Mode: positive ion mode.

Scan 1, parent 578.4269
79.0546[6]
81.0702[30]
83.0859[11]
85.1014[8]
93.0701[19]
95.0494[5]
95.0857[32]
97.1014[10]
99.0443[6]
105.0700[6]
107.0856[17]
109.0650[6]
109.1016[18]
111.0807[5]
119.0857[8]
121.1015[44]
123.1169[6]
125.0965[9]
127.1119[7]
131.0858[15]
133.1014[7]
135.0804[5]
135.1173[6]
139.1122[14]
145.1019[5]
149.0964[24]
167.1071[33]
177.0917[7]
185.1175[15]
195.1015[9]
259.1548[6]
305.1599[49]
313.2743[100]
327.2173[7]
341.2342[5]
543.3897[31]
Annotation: Tentative composition C30H60NO9+. This ion alone may not settle the call. Retention 7.2 min.

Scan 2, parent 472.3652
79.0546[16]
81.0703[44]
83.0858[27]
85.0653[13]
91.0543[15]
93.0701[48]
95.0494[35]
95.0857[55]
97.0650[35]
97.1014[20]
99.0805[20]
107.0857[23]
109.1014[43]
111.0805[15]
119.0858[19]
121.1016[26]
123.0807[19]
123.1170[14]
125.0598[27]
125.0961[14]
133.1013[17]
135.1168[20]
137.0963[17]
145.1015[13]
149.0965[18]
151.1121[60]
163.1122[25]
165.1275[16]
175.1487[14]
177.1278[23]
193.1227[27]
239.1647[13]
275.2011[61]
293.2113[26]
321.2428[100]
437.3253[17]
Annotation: Tentative composition C26H50NO6+. This ion alone may not settle the call. Retention 7.1 min.

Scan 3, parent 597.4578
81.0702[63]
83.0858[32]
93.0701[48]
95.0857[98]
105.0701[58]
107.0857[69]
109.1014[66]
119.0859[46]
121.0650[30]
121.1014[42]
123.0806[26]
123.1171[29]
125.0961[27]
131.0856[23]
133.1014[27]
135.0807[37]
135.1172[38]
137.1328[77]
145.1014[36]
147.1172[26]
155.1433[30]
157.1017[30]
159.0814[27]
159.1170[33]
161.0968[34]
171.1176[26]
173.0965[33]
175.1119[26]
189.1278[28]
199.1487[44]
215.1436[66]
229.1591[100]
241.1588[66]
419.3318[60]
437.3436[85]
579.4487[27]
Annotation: Precursor loses H2O to 579.4487. Low-mass fragments fit 137.1328 C10H17+, 107.0857 C8H11+, 95.0857 C7H11+. Retention 7.2 min.

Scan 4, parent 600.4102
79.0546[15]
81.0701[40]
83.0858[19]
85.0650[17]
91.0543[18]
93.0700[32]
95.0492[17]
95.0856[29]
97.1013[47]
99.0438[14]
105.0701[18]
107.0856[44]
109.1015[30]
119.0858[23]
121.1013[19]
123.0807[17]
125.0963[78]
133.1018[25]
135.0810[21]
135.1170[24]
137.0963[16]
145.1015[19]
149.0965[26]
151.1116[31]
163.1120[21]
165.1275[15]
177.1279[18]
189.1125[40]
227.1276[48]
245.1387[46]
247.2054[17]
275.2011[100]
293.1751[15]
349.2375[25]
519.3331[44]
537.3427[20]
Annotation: Tentative composition C32H58NO9+. This ion alone may not settle the call. Retention 7.0 min.

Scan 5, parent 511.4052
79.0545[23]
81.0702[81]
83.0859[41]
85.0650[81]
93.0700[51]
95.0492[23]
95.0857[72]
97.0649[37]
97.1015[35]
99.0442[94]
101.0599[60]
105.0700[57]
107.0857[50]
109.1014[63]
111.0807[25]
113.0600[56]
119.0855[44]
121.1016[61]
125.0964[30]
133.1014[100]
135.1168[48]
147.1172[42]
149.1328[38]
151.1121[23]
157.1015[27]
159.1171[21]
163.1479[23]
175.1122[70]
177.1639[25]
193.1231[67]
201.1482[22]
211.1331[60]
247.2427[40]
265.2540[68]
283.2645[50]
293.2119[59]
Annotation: Low-mass fragments fit 99.0442 C5H7O2+, 85.0650 C5H9O+, 81.0702 C6H9+. Retention 7.3 min.

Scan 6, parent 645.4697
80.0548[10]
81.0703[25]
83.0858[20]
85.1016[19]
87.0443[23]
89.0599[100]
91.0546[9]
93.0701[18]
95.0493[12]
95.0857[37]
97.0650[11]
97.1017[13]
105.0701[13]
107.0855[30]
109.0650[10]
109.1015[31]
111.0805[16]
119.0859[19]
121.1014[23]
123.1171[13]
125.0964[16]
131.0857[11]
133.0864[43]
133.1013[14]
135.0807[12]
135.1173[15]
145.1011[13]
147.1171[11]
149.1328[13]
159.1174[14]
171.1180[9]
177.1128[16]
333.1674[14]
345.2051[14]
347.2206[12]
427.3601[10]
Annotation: Candidate ion formulas, none certain: C34H65N2O9+ (100% of fragment height). Low-mass fragments fit 109.1015 C8H13+, 95.0857 C7H11+, 89.0599 C4H9O2+. Often a marker: 89.0599 (polyethylene glycol unit); isomers are possible. Retention 7.5 min.

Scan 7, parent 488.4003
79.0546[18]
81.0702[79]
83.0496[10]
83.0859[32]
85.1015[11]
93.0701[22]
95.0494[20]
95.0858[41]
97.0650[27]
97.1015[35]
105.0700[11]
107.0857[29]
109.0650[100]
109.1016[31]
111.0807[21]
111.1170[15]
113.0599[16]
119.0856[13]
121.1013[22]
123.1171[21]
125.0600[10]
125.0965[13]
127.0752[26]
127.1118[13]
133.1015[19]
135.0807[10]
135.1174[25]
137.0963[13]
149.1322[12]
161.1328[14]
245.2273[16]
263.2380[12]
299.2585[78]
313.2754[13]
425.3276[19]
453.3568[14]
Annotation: Low-mass fragments fit 109.0650 C7H9O+, 95.0858 C7H11+, 81.0702 C6H9+. Retention 7.5 min.

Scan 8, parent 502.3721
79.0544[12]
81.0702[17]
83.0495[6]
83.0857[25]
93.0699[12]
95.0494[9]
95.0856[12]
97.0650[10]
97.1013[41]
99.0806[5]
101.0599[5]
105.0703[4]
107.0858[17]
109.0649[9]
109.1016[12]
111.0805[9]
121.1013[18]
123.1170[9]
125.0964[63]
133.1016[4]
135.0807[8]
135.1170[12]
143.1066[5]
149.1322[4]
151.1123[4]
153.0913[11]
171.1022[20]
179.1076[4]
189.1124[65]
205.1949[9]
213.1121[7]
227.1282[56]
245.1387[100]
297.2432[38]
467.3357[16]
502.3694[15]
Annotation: Candidate ion formulas, none certain: C25H53NNaO7+ (94% of fragment height). Precursor loses H2O + NH3 to 467.3357. Low-mass fragments fit 171.1022 C9H15O3+, 97.1013 C7H13+, 83.0857 C6H11+. Retention 7.1 min.

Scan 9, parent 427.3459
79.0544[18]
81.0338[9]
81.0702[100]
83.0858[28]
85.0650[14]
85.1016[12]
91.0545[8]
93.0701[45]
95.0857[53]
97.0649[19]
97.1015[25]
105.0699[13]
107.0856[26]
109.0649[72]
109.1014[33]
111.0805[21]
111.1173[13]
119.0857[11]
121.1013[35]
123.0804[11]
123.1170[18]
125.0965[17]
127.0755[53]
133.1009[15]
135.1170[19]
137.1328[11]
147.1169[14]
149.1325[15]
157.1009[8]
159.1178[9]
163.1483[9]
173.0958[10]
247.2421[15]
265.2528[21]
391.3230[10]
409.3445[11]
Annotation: Candidate ion formulas, none certain: C24H48N2O2P+ (100% of fragment height). Low-mass fragments fit 109.0649 C7H9O+, 95.0857 C7H11+, 81.0702 C6H9+. Retention 7.4 min.

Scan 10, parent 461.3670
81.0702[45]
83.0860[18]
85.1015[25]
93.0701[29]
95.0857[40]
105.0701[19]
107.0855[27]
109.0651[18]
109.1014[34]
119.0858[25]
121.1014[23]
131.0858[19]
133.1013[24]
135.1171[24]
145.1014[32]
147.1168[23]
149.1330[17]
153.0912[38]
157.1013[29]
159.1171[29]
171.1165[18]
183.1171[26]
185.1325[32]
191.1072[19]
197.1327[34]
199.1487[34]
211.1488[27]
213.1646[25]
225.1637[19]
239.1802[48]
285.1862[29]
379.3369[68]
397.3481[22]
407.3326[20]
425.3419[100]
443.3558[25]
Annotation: Precursor loses H2O to 443.3558. Low-mass fragments fit 109.1014 C8H13+, 95.0857 C7H11+, 81.0702 C6H9+. Retention 7.2 min.

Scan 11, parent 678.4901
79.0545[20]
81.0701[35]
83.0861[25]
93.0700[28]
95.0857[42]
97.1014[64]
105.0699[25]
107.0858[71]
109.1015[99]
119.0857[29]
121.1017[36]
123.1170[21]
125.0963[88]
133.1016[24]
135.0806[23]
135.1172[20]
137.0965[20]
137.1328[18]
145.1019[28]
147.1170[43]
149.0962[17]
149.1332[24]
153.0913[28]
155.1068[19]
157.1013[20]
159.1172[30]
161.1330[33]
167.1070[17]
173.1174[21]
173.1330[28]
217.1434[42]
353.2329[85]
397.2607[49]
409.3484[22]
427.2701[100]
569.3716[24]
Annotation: Low-mass fragments fit 109.1015 C8H13+, 107.0858 C8H11+, 97.1014 C7H13+. Retention 7.2 min.

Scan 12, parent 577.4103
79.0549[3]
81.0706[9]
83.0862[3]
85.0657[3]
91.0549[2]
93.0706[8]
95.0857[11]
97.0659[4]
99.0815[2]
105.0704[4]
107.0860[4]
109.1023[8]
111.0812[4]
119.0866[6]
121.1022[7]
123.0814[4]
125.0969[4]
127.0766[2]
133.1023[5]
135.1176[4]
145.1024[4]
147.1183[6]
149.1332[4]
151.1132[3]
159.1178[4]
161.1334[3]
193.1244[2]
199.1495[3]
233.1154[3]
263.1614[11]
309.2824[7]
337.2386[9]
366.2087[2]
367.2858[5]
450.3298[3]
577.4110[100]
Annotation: Main product ions: 337.2386 C20H33O4+, 95.0857 C7H11+. Tentative composition C34H57O7+. Retention 7.4 min.

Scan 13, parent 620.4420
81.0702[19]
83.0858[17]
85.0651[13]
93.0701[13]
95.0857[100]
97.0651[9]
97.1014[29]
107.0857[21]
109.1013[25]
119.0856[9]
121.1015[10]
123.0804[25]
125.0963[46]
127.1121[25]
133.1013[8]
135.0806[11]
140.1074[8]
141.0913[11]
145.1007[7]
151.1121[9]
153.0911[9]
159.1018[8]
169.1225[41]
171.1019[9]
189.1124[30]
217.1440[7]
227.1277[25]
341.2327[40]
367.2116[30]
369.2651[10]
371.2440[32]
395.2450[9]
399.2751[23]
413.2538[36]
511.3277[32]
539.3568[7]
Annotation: Low-mass fragments fit 169.1225 C10H17O2+, 97.1014 C7H13+, 95.0857 C7H11+. Retention 7.4 min.

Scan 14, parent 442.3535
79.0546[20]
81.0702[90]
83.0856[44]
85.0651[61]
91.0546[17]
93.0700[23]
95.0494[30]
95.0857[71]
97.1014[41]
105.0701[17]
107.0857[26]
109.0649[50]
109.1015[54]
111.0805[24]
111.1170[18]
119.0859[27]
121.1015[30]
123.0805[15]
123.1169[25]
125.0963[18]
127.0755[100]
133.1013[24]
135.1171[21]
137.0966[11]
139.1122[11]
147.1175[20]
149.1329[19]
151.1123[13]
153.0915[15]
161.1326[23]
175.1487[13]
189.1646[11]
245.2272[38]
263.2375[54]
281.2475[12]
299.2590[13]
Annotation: Tentative composition C25H48NO5+. The call may need more than this one scan. Retention 7.4 min.

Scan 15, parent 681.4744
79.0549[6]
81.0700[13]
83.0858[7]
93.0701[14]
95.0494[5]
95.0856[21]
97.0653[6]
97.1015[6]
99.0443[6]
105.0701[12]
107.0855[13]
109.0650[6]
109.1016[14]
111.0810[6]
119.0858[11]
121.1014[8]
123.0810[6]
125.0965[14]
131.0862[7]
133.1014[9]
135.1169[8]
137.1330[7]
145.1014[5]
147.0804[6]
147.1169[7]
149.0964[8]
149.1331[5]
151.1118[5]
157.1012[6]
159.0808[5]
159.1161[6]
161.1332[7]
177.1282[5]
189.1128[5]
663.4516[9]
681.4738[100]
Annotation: Candidate ion formulas, none certain: C42H65O7+ (95% of fragment height). The first would be C42H64O7 as [M+H]+. Under C42H65O7+: assigned ions: 109.1016 C8H13+, 107.0855 C8H11+, 105.0701 C8H9+, 95.0856 C7H11+, 93.0701 C7H9+, 81.0700 C6H9+. Retention 7.4 min.

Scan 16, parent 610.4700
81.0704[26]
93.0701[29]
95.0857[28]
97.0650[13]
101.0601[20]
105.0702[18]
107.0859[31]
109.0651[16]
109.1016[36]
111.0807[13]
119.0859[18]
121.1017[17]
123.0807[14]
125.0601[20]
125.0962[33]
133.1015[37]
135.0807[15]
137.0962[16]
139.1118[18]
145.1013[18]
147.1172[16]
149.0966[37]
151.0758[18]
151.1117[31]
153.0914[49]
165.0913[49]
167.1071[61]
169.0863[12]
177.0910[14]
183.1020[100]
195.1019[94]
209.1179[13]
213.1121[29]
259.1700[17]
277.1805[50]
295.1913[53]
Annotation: Fragments: 195.1019 C11H15O3+, 183.1020 C10H15O3+, 167.1071 C10H15O2+. Tentative composition C35H64NO7+. Retention 7.5 min.
Chance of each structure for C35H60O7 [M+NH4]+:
CCCCCCCCCCCCC(O)C1CCC(C(O)CCCCC(=O)CC2CCCC(CC3=CC(C)OC3=O)O2)O1 (20%)
CCCCCCCCC(O)C1CCC(C2CCC(C(O)CCCCC(=O)CCCCCCCC3=CC(C)OC3=O)O2)O1 (5%)
not listed (75%)

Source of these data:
MS platform: Q Exactive
Run type: blank
Data set: Homechem LCMS data
